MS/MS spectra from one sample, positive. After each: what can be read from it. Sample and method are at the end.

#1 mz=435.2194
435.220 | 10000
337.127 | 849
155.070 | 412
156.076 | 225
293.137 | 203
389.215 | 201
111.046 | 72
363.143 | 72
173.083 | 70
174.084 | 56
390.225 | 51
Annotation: C18H36NaO10+; most likely C18H36O10 as [M+Na]+. No structure assigned. This ion alone may not settle the call. Estimated probability 0.85. Observed at 170 s.
Peaks:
435.220: precursor
389.215: C17H34NaO8+ (loss of CH2O2)

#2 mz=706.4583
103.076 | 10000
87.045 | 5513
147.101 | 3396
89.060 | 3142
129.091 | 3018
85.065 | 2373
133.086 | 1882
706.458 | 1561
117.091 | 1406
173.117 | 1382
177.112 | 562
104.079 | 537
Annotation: Ion formula probably C32H68NO15+. Estimated probability 0.78. Observed at 223 s.
Chance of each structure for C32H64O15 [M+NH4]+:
0.30 C=CCOCCOCCOCCOCCOCCOCCOCCOCCOCCOCCOCCOCCOCCOCCOC
0.03 COCCOCCOCCOCCOCCOCCOCCOCCOCCOCCOCCOCCOCCOC1CCCCO1 (in silico)
0.03 C=C(C)OCCOCCOCCOCCOCCOCCOCCOCCOCCOCCOCCOCCOCCOCCOC (in silico)
0.64 something else
Peaks:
706.458: precursor
177.112: C8H17O4+
173.117: C9H17O3+
147.101: C7H15O3+
129.091: C7H13O2+
117.091: C6H13O2+
103.076: C5H11O2+
89.060: C4H9O2+
87.045: C4H7O2+
85.065: C5H9O+

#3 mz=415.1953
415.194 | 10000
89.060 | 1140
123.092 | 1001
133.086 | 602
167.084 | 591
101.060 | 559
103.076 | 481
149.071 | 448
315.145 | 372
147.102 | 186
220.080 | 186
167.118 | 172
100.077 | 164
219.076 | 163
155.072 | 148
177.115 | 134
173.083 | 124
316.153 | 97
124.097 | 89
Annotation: C18H32NaO9+; most likely C18H32O9 as [M+Na]+. No structure assigned. This ion alone may not settle the call. Estimated probability 0.84. Observed at 200 s.
Peaks:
415.194: precursor
315.145: C15H23O7+
147.102: C7H15O3+
103.076: C5H11O2+
101.060: C5H9O2+
89.060: C4H9O2+

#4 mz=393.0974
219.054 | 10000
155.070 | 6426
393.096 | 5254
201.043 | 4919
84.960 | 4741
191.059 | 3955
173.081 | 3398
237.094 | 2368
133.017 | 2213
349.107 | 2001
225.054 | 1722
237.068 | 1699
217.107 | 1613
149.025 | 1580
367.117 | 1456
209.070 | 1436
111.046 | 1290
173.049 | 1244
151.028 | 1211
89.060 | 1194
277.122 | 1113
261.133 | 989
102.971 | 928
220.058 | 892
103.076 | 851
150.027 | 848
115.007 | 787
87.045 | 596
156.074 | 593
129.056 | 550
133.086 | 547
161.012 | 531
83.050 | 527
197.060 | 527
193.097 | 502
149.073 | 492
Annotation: Fragments with one fitting formula: 103.076 C5H11O2+, 89.060 C4H9O2+, 87.045 C4H7O2+, 83.050 C5H7O+. No formula scored well. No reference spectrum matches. Observed at 217 s.

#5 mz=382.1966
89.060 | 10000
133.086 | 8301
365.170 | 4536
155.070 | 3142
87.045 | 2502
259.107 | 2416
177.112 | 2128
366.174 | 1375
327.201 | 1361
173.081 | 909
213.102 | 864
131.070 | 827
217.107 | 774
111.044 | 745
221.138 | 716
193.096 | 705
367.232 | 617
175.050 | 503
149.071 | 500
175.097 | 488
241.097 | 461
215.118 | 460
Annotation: Ion formula probably C18H28N3O6+. Estimated probability 0.75. Observed at 182 s.
Peaks:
365.170: C18H25N2O6+ (loss of NH3)
221.138: C10H21O5+
217.107: C10H17O5+
215.118: C13H15N2O+
177.112: C8H17O4+
175.097: C8H15O4+
175.050: C9H7N2O2+
173.081: C8H13O4+
149.071: C8H9N2O+
131.070: C6H11O3+
111.044: C6H7O2+
89.060: C4H9O2+
87.045: C4H7O2+

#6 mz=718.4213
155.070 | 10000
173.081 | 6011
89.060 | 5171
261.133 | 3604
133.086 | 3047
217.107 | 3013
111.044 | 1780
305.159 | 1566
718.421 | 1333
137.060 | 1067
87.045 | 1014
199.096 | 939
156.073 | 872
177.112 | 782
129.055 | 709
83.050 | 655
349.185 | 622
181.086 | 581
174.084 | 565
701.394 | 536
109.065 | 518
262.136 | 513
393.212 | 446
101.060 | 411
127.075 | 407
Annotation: C32H64NO16+; most likely C32H60O16 as [M+NH4]+. No structure assigned. Estimated probability 0.85. Observed at 226 s.
Peaks:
718.421: precursor
701.394: C32H61O16+ (loss of NH3)
393.212: C18H33O9+
349.185: C16H29O8+
305.159: C14H25O7+
261.133: C12H21O6+
217.107: C10H17O5+
199.096: C10H15O4+
181.086: C10H13O3+
177.112: C8H17O4+
173.081: C8H13O4+
137.060: C8H9O2+
129.055: C6H9O3+
127.075: C7H11O2+
111.044: C6H7O2+
109.065: C7H9O+
101.060: C5H9O2+
89.060: C4H9O2+
87.045: C4H7O2+
83.050: C5H7O+

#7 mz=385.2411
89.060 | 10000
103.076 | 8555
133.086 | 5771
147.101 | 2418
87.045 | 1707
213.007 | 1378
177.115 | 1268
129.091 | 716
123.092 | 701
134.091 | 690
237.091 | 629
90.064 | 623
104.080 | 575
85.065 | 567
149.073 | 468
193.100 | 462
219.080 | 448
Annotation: Tentatively COCCOCCOCCOCCOCCOCCOCCOCCO (C17H36O9, [M+H]+). Likely class: Organooxygen compounds. Estimated probability 0.52. Observed at 169 s.
Chance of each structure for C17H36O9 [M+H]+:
0.52 COCCOCCOCCOCCOCCOCCOCCOCCO
0.48 something else
Peaks:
147.101: C7H15O3+
129.091: C7H13O2+
103.076: C5H11O2+
89.060: C4H9O2+
85.065: C5H9O+

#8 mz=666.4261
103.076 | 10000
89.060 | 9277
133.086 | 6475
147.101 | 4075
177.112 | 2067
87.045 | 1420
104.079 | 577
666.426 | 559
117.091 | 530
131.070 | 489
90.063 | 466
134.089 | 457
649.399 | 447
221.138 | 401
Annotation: [M+NH4]+ of C29H60O15, probably COCCOCCOCCOCCOCCOCCOCCOCCOCCOCCOCCOCCOCCOCCO. Likely class: Organooxygen compounds. Estimated probability 0.72. Observed at 180 s.
Chance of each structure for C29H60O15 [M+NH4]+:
0.72 COCCOCCOCCOCCOCCOCCOCCOCCOCCOCCOCCOCCOCCOCCO
0.28 something else
Peaks:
666.426: precursor
649.399: C29H61O15+ (loss of NH3)
221.138: C10H21O5+
177.112: C8H17O4+
147.101: C7H15O3+ (*CCOCCOCCOC)
131.070: C6H11O3+
117.091: C6H13O2+
103.076: C5H11O2+ (*CCOCCOC)
89.060: C4H9O2+
87.045: C4H7O2+

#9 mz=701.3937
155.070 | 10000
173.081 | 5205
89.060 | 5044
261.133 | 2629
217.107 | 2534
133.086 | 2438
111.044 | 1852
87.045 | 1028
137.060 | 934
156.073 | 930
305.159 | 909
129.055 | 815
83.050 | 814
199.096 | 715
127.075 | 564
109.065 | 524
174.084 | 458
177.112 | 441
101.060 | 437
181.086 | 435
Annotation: Ion formula probably C32H61O16+. Estimated probability 0.85. Observed at 226 s.
Peaks:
305.159: C14H25O7+
261.133: C12H21O6+
217.107: C10H17O5+
199.096: C10H15O4+
181.086: C10H13O3+
177.112: C8H17O4+
173.081: C8H13O4+
137.060: C8H9O2+
129.055: C6H9O3+
127.075: C7H11O2+
111.044: C6H7O2+
109.065: C7H9O+
101.060: C5H9O2+
89.060: C4H9O2+
87.045: C4H7O2+
83.050: C5H7O+

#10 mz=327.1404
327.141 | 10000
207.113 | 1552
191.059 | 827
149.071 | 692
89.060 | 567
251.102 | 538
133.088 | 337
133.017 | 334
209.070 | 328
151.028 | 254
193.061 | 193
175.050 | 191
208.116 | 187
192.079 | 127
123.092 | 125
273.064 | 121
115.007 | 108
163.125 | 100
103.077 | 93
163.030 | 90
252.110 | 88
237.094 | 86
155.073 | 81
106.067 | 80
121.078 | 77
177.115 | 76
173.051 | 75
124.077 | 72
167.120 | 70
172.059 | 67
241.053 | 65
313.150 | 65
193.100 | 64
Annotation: Likely calcium adduct ion: CaC14H27N2O2S+. Estimated probability 0.51. Observed at 213 s.

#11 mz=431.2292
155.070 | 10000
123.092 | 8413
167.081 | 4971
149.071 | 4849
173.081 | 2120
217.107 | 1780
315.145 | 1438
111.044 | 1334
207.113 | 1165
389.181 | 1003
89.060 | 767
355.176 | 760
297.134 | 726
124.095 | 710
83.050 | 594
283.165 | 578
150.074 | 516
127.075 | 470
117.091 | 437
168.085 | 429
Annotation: Fragments with one fitting formula: 123.092 C7H11N2+, 89.060 C4H9O2+, 83.050 C5H7O+. Formula candidates: C22H31N4O5+ (score 0.25, explains 93%). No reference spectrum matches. Observed at 190 s.

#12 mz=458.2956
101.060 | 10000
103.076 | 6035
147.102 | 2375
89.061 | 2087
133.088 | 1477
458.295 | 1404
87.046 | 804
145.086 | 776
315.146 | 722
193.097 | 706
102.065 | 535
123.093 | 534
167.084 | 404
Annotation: Composition C20H44NO10+; not identified further. This scan alone may not settle the call. Estimated probability 0.91. Observed at 168 s.
Peaks:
458.295: precursor
147.102: C7H15O3+
145.086: C7H13O3+
103.076: C5H11O2+
101.060: C5H9O2+

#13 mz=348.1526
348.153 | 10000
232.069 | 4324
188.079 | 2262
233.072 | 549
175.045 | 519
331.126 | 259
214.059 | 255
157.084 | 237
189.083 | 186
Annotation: Formula candidates: C15H23N3NaO5+ (score 0.32, explains 81%). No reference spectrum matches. Observed at 166 s.

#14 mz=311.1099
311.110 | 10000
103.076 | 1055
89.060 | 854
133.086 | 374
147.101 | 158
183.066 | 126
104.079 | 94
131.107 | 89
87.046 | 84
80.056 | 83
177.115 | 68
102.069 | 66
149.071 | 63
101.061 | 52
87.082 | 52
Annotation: C13H20NaO7+; most likely C13H20O7 as [M+Na]+. No structure assigned. This ion alone may not settle the call. Estimated probability 0.85. Observed at 192 s.
Peaks:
311.110: precursor
183.066: C9H11O4+
147.101: C7H15O3+
131.107: C7H15O2+
103.076: C5H11O2+
89.060: C4H9O2+

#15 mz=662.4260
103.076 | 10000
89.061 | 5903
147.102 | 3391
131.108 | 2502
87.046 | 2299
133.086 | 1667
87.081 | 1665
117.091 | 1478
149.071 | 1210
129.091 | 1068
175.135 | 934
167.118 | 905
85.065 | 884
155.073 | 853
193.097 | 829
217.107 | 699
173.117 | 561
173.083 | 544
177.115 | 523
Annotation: Fragments with one fitting formula: 117.091 C6H13O2+, 103.076 C5H11O2+, 87.081 C5H11O+, 85.065 C5H9O+. No formula scored well. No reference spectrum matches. Observed at 227 s.

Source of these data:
Organism: Homo sapiens
MS platform: Q Exactive
Study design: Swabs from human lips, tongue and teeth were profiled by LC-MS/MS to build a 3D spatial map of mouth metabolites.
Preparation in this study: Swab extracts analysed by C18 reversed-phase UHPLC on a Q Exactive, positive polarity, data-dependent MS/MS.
Material: mouth swab
Method: C18 RP-UHPLC, Q Exactive, positive mode
Data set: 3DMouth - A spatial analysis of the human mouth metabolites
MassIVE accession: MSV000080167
